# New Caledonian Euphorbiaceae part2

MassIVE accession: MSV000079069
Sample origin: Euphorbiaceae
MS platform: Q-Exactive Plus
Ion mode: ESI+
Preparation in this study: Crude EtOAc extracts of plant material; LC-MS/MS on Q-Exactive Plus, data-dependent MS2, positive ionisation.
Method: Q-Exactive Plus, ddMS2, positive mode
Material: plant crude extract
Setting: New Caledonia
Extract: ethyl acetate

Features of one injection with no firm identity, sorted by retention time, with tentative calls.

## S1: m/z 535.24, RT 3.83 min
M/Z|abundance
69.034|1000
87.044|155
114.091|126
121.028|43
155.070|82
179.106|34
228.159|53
Small ions: 114.091 C6H12NO+, 87.044 C4H7O2+, 69.034 C4H5O+. No confident formula. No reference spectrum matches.

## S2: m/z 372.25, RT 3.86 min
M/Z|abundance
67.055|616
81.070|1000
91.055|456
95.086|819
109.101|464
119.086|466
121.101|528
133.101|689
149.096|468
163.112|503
Small ions: 119.086 C9H11+, 109.101 C8H13+, 95.086 C7H11+, 91.055 C7H7+, 81.070 C6H9+, 67.055 C5H7+. Possible markers: 91.055 (benzyl or tropylium). No confident formula. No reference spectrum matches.

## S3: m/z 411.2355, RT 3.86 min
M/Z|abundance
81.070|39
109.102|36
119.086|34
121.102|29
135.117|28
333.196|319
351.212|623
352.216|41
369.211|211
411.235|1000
Small ions: 119.086 C9H11+, 109.102 C8H13+, 81.070 C6H9+. No confident formula. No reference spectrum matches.

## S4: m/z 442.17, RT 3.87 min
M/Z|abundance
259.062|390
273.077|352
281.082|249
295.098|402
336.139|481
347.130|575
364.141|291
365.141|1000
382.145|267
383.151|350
No confident formula. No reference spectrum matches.

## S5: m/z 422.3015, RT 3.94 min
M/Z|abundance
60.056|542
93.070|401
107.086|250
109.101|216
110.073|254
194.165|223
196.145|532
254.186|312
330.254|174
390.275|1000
Small ions: 109.101 C8H13+, 107.086 C8H11+, 93.070 C7H9+. No confident formula. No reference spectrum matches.

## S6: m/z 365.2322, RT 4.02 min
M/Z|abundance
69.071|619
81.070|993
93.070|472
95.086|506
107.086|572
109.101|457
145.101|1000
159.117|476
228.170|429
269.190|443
Small ions: 109.101 C8H13+, 107.086 C8H11+, 95.086 C7H11+, 93.070 C7H9+, 81.070 C6H9+, 69.071 C5H9+. No confident formula. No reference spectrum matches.

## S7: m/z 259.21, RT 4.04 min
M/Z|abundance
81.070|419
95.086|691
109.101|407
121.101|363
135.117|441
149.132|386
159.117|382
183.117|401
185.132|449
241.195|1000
No confident formula. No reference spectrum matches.

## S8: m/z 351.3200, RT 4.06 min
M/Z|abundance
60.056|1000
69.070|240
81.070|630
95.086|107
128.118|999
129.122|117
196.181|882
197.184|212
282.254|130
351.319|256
Tentative composition C21H40N3O+. What was isolated is the M+1 isotope of that ion.

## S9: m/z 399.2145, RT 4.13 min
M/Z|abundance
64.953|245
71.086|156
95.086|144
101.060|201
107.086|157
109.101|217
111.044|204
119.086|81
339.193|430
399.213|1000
Small ions: 119.086 C9H11+, 111.044 C6H7O2+, 109.101 C8H13+, 107.086 C8H11+, 101.060 C5H9O2+, 95.086 C7H11+, 71.086 C5H11+. No confident formula. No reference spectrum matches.

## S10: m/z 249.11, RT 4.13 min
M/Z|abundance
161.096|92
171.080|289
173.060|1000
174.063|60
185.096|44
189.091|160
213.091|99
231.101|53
No confident formula. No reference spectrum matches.

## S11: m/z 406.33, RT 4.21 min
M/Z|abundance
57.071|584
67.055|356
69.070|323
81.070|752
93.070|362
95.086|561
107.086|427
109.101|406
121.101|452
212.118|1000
Small ions: 109.101 C8H13+, 107.086 C8H11+, 95.086 C7H11+, 93.070 C7H9+, 81.070 C6H9+, 69.070 C5H9+, 67.055 C5H7+, 57.071 C4H9+. No confident formula. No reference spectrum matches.

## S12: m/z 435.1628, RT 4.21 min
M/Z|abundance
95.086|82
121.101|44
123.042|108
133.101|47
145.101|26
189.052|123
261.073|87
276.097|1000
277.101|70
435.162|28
Small ions: 95.086 C7H11+. No confident formula. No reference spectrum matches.

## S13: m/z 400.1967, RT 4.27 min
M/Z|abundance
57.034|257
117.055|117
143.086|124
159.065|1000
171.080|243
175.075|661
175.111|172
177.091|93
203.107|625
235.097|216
Small ions: 143.086 C11H11+, 117.055 C5H9O3+, 57.034 C3H5O+. No confident formula. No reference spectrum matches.

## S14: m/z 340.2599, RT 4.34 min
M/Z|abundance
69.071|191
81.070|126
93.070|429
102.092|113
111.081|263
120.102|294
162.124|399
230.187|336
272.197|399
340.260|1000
Small ions: 162.124 C6H16N3O2+, 120.102 C5H14NO2+, 111.081 C7H11O+, 102.092 C5H12NO+, 93.070 C7H9+, 81.070 C6H9+, 69.071 C5H9+. No confident formula. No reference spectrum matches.

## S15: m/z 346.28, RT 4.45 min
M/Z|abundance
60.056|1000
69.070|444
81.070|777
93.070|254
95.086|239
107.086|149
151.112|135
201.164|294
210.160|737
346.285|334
Small ions: 107.086 C8H11+, 95.086 C7H11+, 93.070 C7H9+, 81.070 C6H9+, 69.070 C5H9+. No confident formula. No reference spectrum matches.

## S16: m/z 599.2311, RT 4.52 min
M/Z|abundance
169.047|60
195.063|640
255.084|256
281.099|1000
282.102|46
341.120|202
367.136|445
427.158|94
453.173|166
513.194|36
No confident formula. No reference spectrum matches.

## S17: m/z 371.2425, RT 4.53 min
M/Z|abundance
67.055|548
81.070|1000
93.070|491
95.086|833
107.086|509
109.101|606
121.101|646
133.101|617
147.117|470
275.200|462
Small ions: 109.101 C8H13+, 107.086 C8H11+, 95.086 C7H11+, 93.070 C7H9+, 81.070 C6H9+, 67.055 C5H7+. No confident formula. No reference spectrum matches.

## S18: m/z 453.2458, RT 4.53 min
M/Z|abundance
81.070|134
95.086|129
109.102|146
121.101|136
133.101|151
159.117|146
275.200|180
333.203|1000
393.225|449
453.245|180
Small ions: 109.102 C8H13+, 95.086 C7H11+, 81.070 C6H9+. No confident formula. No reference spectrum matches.

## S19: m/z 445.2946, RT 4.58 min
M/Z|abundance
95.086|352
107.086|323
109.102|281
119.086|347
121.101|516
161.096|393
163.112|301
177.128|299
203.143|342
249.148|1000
Small ions: 119.086 C9H11+, 109.102 C8H13+, 107.086 C8H11+, 95.086 C7H11+. No confident formula. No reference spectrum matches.

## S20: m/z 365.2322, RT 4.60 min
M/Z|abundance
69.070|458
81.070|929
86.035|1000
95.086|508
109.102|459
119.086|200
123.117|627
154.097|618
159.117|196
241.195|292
Small ions: 154.097 C7H12N3O+, 119.086 C9H11+, 109.102 C8H13+, 95.086 C7H11+, 81.070 C6H9+, 69.070 C5H9+. No confident formula. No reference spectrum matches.

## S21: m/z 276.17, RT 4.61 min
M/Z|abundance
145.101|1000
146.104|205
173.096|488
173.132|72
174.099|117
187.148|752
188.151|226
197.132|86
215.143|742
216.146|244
No confident formula. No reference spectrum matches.

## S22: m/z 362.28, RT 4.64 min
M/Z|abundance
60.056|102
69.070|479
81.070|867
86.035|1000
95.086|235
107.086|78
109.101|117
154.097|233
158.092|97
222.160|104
Small ions: 158.092 C6H12N3O2+, 154.097 C7H12N3O+, 109.101 C8H13+, 107.086 C8H11+, 95.086 C7H11+, 81.070 C6H9+, 69.070 C5H9+. No confident formula. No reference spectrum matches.

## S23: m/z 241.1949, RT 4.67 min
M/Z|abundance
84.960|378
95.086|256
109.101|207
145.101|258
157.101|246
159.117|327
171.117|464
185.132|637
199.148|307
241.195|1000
Small ions: 171.117 C13H15+, 157.101 C12H13+, 109.101 C8H13+, 95.086 C7H11+. No confident formula. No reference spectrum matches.

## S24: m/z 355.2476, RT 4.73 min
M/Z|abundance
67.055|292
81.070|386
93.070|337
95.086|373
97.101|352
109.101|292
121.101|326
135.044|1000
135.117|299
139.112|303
Small ions: 109.101 C8H13+, 97.101 C7H13+, 95.086 C7H11+, 93.070 C7H9+, 81.070 C6H9+, 67.055 C5H7+. No confident formula. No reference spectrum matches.

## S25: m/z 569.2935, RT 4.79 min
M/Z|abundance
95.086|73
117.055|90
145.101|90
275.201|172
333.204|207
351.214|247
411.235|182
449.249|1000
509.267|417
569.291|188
Small ions: 117.055 C5H9O3+, 95.086 C7H11+. No confident formula. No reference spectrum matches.

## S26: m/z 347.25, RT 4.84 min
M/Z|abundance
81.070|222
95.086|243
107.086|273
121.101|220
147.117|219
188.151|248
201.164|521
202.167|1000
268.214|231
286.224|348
Small ions: 107.086 C8H11+, 95.086 C7H11+, 81.070 C6H9+. No confident formula. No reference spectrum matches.

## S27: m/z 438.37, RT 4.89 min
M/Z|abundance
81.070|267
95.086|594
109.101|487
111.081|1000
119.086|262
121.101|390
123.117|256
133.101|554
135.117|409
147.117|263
Small ions: 119.086 C9H11+, 111.081 C7H11O+, 109.101 C8H13+, 95.086 C7H11+, 81.070 C6H9+. No confident formula. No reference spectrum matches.

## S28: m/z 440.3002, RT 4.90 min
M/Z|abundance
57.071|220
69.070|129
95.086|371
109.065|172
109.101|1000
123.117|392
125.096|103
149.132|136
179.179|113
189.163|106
Small ions: 125.096 C8H13O+, 109.101 C8H13+, 109.065 C7H9O+, 95.086 C7H11+, 69.070 C5H9+, 57.071 C4H9+. No confident formula. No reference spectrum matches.

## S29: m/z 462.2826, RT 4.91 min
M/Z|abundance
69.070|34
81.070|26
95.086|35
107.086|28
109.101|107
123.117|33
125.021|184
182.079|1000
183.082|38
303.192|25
Small ions: 109.101 C8H13+. No confident formula. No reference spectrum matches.

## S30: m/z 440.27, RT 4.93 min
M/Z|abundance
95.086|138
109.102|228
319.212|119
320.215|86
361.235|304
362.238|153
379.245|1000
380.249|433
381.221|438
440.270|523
Tentative composition C22H40NaO7+. What was isolated is the M+1 isotope of that ion.
